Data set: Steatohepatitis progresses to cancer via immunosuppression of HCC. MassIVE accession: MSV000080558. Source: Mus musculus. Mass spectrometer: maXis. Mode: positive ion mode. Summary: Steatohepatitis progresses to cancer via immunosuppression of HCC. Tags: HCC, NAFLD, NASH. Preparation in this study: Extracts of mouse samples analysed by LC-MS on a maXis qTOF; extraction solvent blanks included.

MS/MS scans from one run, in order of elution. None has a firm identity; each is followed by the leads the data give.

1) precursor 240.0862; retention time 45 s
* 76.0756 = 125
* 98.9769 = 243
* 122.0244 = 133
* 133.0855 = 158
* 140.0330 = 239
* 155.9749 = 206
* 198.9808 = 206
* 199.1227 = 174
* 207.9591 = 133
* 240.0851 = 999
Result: Best ion formula, uncertain: C11H14NO5+. A better scan would help confirm this.

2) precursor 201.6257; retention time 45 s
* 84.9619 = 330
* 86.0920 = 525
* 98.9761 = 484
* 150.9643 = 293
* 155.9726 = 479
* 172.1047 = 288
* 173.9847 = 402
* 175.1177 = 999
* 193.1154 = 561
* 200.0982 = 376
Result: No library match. No formula scored well.

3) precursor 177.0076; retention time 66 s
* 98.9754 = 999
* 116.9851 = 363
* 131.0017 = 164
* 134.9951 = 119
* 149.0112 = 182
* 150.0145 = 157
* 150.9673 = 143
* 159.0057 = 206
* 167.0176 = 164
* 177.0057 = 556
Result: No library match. No formula scored well. Precursor loses CH2O2 to 131.0017.
